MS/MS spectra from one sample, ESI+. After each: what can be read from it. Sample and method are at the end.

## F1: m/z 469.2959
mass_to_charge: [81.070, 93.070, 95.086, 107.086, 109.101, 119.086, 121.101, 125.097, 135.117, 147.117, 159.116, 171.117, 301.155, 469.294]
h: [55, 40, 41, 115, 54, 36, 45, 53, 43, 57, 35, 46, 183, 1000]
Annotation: Ion formula probably C29H41O5+. This scan alone may not settle the call. RT = 4.2 min.
Peak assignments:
  469.294 C29H41O5+ precursor
  171.117 C13H15+
  159.116 C12H15+
  147.117 C11H15+
  135.117 C10H15+
  125.097 C8H13O+
  121.101 C9H13+
  119.086 C9H11+
  109.101 C8H13+
  107.086 C8H11+
  95.086 C7H11+
  93.070 C7H9+
  81.070 C6H9+

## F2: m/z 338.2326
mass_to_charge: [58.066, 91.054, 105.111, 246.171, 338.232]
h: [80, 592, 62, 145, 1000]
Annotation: Ion formula probably C19H32NO4+. RT = 2.2 min.
Peak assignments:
  338.232 C19H32NO4+ precursor
  246.171 C12H24NO4+ loss of C7H8
  91.054 C7H7+
  58.066 C3H8N+
Possible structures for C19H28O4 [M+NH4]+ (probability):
  12-oxo-12-phenylmethoxydodecanoic acid, O=C(O)CCCCCCCCCCC(=O)OCc1ccccc1, p=27%
  not listed, p=73%

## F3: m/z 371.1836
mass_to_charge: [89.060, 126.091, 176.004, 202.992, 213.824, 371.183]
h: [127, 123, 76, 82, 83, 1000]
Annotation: The ion is C20H28NaO5+. Another ion of the same compound would help confirm this. RT = 3.0 min

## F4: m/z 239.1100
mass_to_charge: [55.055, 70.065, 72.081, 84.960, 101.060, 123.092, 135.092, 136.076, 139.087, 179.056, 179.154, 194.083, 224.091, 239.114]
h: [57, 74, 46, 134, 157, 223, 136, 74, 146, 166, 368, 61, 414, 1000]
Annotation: Fragments with one fitting formula: 139.087 C7H11N2O+, 101.060 C5H9O2+, 72.081 C4H10N+, 70.065 C4H8N+, 55.055 C4H7+. Possible markers: 70.065 (proline immonium). RT = 0.4 min

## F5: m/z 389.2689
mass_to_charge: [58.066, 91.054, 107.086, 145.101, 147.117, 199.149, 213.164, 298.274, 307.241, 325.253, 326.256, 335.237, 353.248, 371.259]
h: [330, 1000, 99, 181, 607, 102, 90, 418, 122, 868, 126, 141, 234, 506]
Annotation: Ion C24H37O4+, likely [M+H]+ of C24H36O4; structure open. Likely class: Steroids and steroid derivatives. RT = 5.5 min.
Peak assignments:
  371.259 C24H35O3+ loss of H2O
  353.248 C24H33O2+ loss of 2 H2O
  335.237 C24H31O+ loss of 3 H2O
  325.253 C23H33O+ loss of CH2O2 + H2O
  213.164 C16H21+
  199.149 C15H19+
  147.117 C11H15+
  145.101 C11H13+
  107.086 C8H11+
  91.054 C7H7+
Possible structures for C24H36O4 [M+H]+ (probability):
  3,12-Diketocholanic acid, CC(CCC(=O)O)C1CCC2C3CCC4CC(=O)CCC4(C)C3CC(=O)C12C, p=48%
  7,12-Dioxo-5beta-cholan-24-oic acid, CC(CCC(=O)O)C1CCC2C3C(=O)CC4CCCCC4(C)C3CC(=O)C12C, p=4%
  CC(CCC(=O)O)C1CCC2C3CCC4CCCC(=O)C4(C)C3CC(=O)C12C, p=4%
  3,7-Diketocholanic acid, CC(CCC(=O)O)C1CCC2C3C(=O)CC4CC(=O)CCC4(C)C3CCC12C, p=3%
  not listed, p=41%

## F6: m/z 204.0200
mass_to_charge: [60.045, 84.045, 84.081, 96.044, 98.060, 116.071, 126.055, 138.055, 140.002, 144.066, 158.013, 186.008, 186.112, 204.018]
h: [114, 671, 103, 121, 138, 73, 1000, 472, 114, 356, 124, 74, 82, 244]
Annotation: Fragments with one fitting formula: 126.055 C6H8NO2+. RT = 0.3 min

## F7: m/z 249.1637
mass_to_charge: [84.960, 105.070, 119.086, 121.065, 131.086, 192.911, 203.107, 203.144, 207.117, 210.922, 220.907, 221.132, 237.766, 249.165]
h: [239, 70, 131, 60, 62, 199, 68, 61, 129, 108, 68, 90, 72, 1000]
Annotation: Ion formula probably C19H21+. This scan alone may not settle the call. RT = 3.0 min

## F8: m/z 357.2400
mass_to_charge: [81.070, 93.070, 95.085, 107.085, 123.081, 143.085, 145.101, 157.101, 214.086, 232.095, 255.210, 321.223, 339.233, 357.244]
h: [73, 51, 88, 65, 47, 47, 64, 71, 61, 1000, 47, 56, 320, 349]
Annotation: Fragments with one fitting formula: 157.101 C12H13+, 145.101 C11H13+, 107.085 C8H11+, 95.085 C7H11+, 93.070 C7H9+, 81.070 C6H9+. RT = 3.8 min

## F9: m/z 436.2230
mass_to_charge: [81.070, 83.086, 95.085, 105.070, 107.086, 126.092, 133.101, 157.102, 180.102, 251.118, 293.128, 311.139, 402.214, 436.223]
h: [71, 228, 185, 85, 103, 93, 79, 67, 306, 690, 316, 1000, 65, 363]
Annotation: Tentative formulas, best first: C25H30N3O4+ (score 0.63, explains 91%). Top candidate: [M+H]+ of C25H29N3O4. Under C25H30N3O4+: assigned ions: 311.139 C18H19N2O3+, 293.128 C18H17N2O2+, 251.118 C16H15N2O+, 180.102 C10H14NO2+, 157.102 C12H13+, 133.101 C10H13+, 126.092 C7H12NO+, 107.086 C8H11+, 105.070 C8H9+, 95.085 C7H11+, 83.086 C6H11+, 81.070 C6H9+. RT = 4.8 min

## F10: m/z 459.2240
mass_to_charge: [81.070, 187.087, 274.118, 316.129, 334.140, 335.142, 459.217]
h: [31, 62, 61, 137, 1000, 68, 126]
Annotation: Ion formula probably C23H31N4O6+. RT = 4.1 min.
Peak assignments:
  334.140 C16H20N3O5+
  316.129 C16H18N3O4+
  274.118 C14H16N3O3+
  187.087 C11H11N2O+

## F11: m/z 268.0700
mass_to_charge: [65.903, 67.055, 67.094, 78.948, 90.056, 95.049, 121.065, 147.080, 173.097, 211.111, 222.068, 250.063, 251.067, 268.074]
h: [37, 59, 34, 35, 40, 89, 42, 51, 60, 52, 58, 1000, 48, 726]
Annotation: Fragments with one fitting formula: 95.049 C6H7O+, 67.055 C5H7+. RT = 3.2 min

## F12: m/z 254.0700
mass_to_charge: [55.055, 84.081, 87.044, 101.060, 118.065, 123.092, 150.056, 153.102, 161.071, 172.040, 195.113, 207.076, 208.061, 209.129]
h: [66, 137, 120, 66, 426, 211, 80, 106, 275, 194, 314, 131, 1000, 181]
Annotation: Fragments with one fitting formula: 123.092 C7H11N2+, 118.065 C8H8N+, 101.060 C5H9O2+, 87.044 C4H7O2+, 84.081 C5H10N+, 55.055 C4H7+. RT = 0.4 min

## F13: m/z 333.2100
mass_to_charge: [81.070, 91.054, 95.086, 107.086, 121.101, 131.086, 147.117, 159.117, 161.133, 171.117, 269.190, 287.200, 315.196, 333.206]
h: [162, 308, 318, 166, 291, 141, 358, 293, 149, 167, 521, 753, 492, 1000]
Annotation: Fragments with one fitting formula: 171.117 C13H15+, 161.133 C12H17+, 159.117 C12H15+, 147.117 C11H15+, 131.086 C10H11+, 121.101 C9H13+, 107.086 C8H11+, 95.086 C7H11+, 91.054 C7H7+, 81.070 C6H9+. Possible markers: 91.054 (benzyl or tropylium). RT = 4.5 min

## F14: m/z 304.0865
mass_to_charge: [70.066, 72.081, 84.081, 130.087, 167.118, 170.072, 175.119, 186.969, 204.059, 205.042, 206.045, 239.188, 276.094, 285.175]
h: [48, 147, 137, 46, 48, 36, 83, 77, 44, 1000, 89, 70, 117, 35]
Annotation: Fragments with one fitting formula: 84.081 C5H10N+, 72.081 C4H10N+. RT = 0.3 min

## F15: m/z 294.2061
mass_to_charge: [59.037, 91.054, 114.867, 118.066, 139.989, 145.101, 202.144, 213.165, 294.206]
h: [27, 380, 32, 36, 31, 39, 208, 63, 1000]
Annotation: Ion formula probably C17H28NO3+. RT = 2.5 min.
Peak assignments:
  294.206 C17H28NO3+ precursor
  213.165 C16H21+ loss of CH7NO3
  202.144 C10H20NO3+ loss of C7H8
  145.101 C11H13+
  118.066 C8H8N+
  91.054 C7H7+

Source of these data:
Organism or sample type: Rattus norvegicus
Instrument: Q Exactive
Preparation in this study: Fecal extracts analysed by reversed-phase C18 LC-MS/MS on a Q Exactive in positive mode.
Material: feces
Treatment: control diet
Setting: chronic disruption of rhythms
Project: ONR Primary - Rat - fecal
